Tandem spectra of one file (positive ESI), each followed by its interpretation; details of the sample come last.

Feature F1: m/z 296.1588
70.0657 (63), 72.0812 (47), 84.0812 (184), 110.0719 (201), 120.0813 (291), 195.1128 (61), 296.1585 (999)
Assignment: Fragments with one fitting formula: 84.0812 C5H10N+, 72.0812 C4H10N+, 70.0657 C4H8N+. Commonly read as 84.0812 (lysine or pipecolate immonium), 70.0657 (proline immonium), though other structures fit. Formula: undetermined. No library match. RT = 2.2 min

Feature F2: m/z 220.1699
50.9098 (58), 79.8980 (73), 84.0811 (121, C5H10N+), 86.0602 (290, C4H8NO+), 93.0699 (268, C7H9+), 104.8851 (66), 107.0857 (93, C8H11+), 127.0181 (66), 133.0315 (81), 135.1167 (832, C10H15+), 161.0595 (99), 164.1075 (98, C10H14NO+), 177.1142 (141), 178.1230 (128, C11H16NO+), 203.9260 (75), 220.1698 (999, C14H22NO+ (precursor))
Assignment: Best ion formula, uncertain: C14H22NO+. Estimated probability 0.83. RT = 2.2 min

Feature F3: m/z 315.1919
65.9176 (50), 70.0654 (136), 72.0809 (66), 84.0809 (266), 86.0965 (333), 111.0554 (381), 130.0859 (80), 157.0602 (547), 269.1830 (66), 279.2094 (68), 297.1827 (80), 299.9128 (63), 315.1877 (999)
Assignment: Neutral losses: H2O to 297.1827. Fragments with one fitting formula: 157.0602 C6H9N2O3+, 111.0554 C5H7N2O+, 86.0965 C5H12N+, 84.0809 C5H10N+, 72.0809 C4H10N+, 70.0654 C4H8N+. Commonly read as 86.0965 (leucine or isoleucine immonium), 84.0809 (lysine or pipecolate immonium), 70.0654 (proline immonium), though other structures fit. Formula: undetermined. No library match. RT = 2.3 min

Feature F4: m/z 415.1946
70.0654 (86, C4H8N+), 72.0808 (80, C4H10N+), 84.0808 (166, C5H10N+), 86.0052 (31), 86.0963 (131, C5H12N+), 91.0787 (32), 107.0487 (50, C7H7O+), 110.0710 (58, C5H8N3+), 130.0861 (34), 155.0430 (524, C4H8N2NaO3+), 173.9304 (34), 190.1533 (37), 256.1054 (89, C12H15N3NaO2+), 285.0829 (67), 302.1102 (997, C13H17N3NaO4+), 390.2871 (42), 415.1950 (999, C19H28N4NaO5+ (precursor))
Assignment: Ion C19H28N4NaO5+, likely [M+Na]+ of C19H28N4O5; structure open. Class: Polypeptides. Estimated probability 0.88. RT = 3.0 min

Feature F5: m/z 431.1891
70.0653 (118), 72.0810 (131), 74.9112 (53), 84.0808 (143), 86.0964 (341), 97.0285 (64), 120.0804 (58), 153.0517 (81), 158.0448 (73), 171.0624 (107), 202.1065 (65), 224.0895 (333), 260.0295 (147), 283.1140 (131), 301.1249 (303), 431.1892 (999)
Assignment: Fragments with one fitting formula: 158.0448 C6H8NO4+, 120.0804 C8H10N+, 97.0285 C5H5O2+, 86.0964 C5H12N+, 84.0808 C5H10N+, 72.0810 C4H10N+, 70.0653 C4H8N+. Commonly read as 120.0804 (phenylalanine immonium), 86.0964 (leucine or isoleucine immonium), 84.0808 (lysine or pipecolate immonium), though other structures fit. Formula: undetermined. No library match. RT = 3.0 min

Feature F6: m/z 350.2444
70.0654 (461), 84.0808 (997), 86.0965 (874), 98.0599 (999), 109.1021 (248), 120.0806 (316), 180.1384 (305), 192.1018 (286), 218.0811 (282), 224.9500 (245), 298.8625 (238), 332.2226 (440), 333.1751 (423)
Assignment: Fragments with one fitting formula: 120.0806 C8H10N+, 98.0599 C5H8NO+, 86.0965 C5H12N+, 84.0808 C5H10N+, 70.0654 C4H8N+. Commonly read as 120.0806 (phenylalanine immonium), 86.0965 (leucine or isoleucine immonium), 84.0808 (lysine or pipecolate immonium), though other structures fit. Formula: undetermined. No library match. RT = 3.1 min

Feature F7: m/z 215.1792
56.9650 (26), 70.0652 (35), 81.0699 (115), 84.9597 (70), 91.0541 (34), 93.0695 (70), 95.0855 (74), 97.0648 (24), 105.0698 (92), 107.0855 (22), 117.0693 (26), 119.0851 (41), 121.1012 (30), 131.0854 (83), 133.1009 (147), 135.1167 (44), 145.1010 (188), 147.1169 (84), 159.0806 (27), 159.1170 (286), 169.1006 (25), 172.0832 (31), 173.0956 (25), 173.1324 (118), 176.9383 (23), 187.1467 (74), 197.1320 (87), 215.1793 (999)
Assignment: Neutral losses: C3H6 to 173.1324, C4H8 to 159.1170, C5H8 to 147.1169. Fragments with one fitting formula: 173.1324 C13H17+, 159.1170 C12H15+, 147.1169 C11H15+, 145.1010 C11H13+, 135.1167 C10H15+, 133.1009 C10H13+, 131.0854 C10H11+, 121.1012 C9H13+, 119.0851 C9H11+, 117.0693 C9H9+, 107.0855 C8H11+, 105.0698 C8H9+, 95.0855 C7H11+, 93.0695 C7H9+, 91.0541 C7H7+, 81.0699 C6H9+. Formula: undetermined. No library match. RT = 3.8 min

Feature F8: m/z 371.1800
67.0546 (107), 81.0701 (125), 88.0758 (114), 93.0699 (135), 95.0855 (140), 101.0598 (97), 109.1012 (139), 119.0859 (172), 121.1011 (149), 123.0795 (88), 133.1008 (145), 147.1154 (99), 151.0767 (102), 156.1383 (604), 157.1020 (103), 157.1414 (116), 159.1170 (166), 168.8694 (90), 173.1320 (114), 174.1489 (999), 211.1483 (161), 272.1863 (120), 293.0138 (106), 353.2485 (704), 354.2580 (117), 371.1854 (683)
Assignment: Fragments with one fitting formula: 174.1489 C9H20NO2+, 173.1320 C13H17+, 159.1170 C12H15+, 156.1383 C9H18NO+, 133.1008 C10H13+, 121.1011 C9H13+, 119.0859 C9H11+, 109.1012 C8H13+, 101.0598 C5H9O2+, 95.0855 C7H11+, 93.0699 C7H9+, 88.0758 C4H10NO+, 81.0701 C6H9+, 67.0546 C5H7+. Formula: undetermined. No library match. RT = 3.9 min

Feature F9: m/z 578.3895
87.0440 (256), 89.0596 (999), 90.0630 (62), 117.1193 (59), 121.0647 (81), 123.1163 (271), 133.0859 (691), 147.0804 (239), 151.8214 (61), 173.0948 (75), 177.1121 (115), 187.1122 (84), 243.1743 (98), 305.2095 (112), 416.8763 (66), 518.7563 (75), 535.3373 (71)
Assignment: Fragments with one fitting formula: 133.0859 C6H13O3+, 123.1163 C9H15+, 121.0647 C8H9O+, 89.0596 C4H9O2+, 87.0440 C4H7O2+. Commonly read as 133.0859 (polyethylene glycol unit), 89.0596 (polyethylene glycol unit), though other structures fit. Formula: undetermined. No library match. RT = 4.0 min

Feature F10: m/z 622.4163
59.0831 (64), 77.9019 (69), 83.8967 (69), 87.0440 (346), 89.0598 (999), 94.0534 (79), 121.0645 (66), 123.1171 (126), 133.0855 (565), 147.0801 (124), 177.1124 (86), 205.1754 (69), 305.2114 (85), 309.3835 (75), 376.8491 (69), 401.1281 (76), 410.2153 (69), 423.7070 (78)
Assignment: Fragments with one fitting formula: 123.1171 C9H15+, 121.0645 C8H9O+, 89.0598 C4H9O2+, 87.0440 C4H7O2+. Commonly read as 89.0598 (polyethylene glycol unit), though other structures fit. Formula: undetermined. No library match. RT = 4.1 min

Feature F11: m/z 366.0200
69.0702 (32), 81.0700 (33), 93.0695 (47, C7H9+), 95.0853 (41, C7H11+), 129.0116 (999, C4H5N2OS+), 145.1014 (33), 154.9908 (223)
Assignment: Tentatively Prothioconazole, OC(Cc1ccccc1Cl)(Cn1[nH]cnc1=S)C1(Cl)CC1 or a related isomer (C14H15Cl2N3OS, [M+Na]+). Estimated probability 0.55. RT = 4.5 min.
Structure candidates for C14H15Cl2N3OS [M+Na]+, most likely first: 0.33 Prothioconazole, OC(Cc1ccccc1Cl)(Cn1[nH]cnc1=S)C1(Cl)CC1; 0.67 none of these

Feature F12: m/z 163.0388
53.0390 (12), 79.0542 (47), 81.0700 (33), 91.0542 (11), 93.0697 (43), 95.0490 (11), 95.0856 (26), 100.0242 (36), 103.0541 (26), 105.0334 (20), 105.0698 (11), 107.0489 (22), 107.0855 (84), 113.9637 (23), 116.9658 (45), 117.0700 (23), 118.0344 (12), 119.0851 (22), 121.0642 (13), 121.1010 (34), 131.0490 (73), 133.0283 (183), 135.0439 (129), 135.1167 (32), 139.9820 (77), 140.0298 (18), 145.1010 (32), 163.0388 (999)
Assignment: Ion C9H7O3+, likely [M+H]+ of C9H6O3; structure open. RT = 4.5 min

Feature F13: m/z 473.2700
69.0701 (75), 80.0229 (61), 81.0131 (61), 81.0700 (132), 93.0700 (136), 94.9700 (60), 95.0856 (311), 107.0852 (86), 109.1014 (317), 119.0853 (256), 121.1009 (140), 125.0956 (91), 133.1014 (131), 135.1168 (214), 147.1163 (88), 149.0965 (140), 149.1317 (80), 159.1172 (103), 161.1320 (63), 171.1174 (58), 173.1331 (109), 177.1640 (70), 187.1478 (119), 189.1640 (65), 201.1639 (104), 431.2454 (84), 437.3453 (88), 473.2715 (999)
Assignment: Fragments with one fitting formula: 173.1331 C13H17+, 171.1174 C13H15+, 161.1320 C12H17+, 159.1172 C12H15+, 149.1317 C11H17+, 149.0965 C10H13O+, 147.1163 C11H15+, 135.1168 C10H15+, 133.1014 C10H13+, 121.1009 C9H13+, 119.0853 C9H11+, 109.1014 C8H13+, 107.0852 C8H11+, 95.0856 C7H11+, 93.0700 C7H9+, 81.0700 C6H9+, 69.0701 C5H9+. Tentative formulas, best first: C31H37O4+ 0.13. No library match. RT = 5.7 min

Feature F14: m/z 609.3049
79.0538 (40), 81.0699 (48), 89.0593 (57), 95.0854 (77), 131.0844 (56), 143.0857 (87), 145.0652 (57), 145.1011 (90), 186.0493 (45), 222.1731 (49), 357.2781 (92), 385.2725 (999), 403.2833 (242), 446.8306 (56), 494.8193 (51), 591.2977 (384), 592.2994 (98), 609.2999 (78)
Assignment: Fragments with one fitting formula: 145.1011 C11H13+, 143.0857 C11H11+, 95.0854 C7H11+, 89.0593 C4H9O2+. Formula: undetermined. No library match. RT = 6.7 min

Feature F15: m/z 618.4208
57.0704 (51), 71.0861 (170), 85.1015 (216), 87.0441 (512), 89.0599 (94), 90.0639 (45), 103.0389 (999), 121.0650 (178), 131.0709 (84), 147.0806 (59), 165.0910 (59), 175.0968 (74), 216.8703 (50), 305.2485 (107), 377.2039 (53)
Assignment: Tentative formulas, best first: C32H60NO10+ 0.73. If C32H60NO10+: main product ions: 305.2485 C20H33O2+, 175.0968 C8H15O4+, 165.0910 C10H13O2+, 147.0806 C10H11O+, 131.0709 C6H11O3+, 121.0650 C8H9O+, 103.0389 C4H7O3+, 89.0599 C4H9O2+, 87.0441 C4H7O2+, 85.1015 C6H13+, 71.0861 C5H11+, 57.0704 C4H9+. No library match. RT = 7.2 min

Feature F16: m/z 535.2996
50.9920 (57), 57.0703 (73, C4H9+), 71.0858 (95, C5H11+), 81.0703 (71, C6H9+), 86.0381 (57), 95.0853 (71, C7H11+), 176.9920 (616, C3H7NaO5P+), 195.0027 (999, C3H9NaO6P+), 196.0081 (60), 198.7613 (69), 341.3052 (431, C21H41O3+), 443.2524 (135, C21H41NaO6P+), 516.4243 (64), 526.6350 (69), 535.3016 (426, C24H49NaO9P+ (precursor))
Assignment: Likely the lipid LPG 18:0 (C24H49O9P, [M+Na]+). Estimated probability 0.90. RT = 7.2 min

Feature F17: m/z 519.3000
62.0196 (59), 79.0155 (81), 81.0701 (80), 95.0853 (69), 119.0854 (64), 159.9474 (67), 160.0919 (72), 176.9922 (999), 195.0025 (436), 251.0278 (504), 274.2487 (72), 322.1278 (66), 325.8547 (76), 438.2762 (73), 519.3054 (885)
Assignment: Fragments with one fitting formula: 119.0854 C9H11+, 95.0853 C7H11+, 81.0701 C6H9+. Formula: undetermined. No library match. RT = 7.5 min

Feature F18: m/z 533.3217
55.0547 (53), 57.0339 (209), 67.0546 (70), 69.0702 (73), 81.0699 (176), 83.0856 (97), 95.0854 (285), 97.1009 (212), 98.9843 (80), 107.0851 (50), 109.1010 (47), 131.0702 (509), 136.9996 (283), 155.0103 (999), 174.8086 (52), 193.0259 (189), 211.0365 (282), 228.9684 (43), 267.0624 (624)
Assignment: Fragments with one fitting formula: 131.0702 C6H11O3+, 97.1009 C7H13+, 95.0854 C7H11+, 83.0856 C6H11+, 81.0699 C6H9+, 69.0702 C5H9+, 67.0546 C5H7+, 57.0339 C3H5O+, 55.0547 C4H7+. Tentative formulas, best first: C27H50O8P+ 0.10. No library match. RT = 7.6 min

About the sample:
Source: Mus musculus
Instrument: Q Exactive
Preparation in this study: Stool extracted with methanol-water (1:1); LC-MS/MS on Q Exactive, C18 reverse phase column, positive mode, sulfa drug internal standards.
Treatment: BBS (control)
Time: surgery
Material: stool
Strain: C57BL/6N
Method: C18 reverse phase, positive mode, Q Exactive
Latitude and longitude as deposited: 42.06 N, 87.67 W
Extract: methanol-water (1:1)
Sleep: sleep deprivation
Dataset: ONR Primary - Stool
